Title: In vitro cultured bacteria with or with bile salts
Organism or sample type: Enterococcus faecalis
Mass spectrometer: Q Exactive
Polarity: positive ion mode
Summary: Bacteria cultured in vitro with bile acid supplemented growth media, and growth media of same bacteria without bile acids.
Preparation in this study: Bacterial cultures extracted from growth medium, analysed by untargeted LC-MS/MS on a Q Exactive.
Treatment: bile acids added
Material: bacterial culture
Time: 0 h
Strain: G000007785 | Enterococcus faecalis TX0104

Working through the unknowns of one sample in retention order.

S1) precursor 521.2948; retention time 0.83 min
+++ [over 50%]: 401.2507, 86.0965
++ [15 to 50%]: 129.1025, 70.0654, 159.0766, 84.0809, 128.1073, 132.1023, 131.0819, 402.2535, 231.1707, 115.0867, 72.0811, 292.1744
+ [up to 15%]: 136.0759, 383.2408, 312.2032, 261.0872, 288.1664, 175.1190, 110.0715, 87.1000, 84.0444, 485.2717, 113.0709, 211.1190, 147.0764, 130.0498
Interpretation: Low-mass fragments fit 159.0766 C6H11N2O3+, 129.1025 C6H13N2O+, 86.0965 C5H12N+, 84.0809 C5H10N+, 70.0654 C4H8N+. No confident formula. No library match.

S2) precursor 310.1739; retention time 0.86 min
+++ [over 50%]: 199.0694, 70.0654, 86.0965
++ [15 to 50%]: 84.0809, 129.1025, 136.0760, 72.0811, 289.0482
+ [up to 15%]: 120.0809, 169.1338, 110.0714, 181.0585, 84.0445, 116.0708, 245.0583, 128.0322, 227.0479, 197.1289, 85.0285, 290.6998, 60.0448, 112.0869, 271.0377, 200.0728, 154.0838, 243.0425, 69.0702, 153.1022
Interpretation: Tentative composition C13H25N3NaO4+. A better scan would help confirm this.

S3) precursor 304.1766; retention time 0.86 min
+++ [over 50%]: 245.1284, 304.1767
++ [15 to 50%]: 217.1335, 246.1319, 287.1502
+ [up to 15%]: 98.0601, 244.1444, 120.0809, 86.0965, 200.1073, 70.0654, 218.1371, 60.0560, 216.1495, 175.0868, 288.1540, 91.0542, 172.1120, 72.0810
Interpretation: Neutral losses: NH3 to 287.1502. [M+H]+ of C15H21N5O2; probably N=C(N)NCCCC1NC(=O)C(Cc2ccccc2)NC1=O or a near isomer.
Chance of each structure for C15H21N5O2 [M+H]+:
  N=C(N)NCCCC1NC(=O)C(Cc2ccccc2)NC1=O (76%)
  something else (24%)
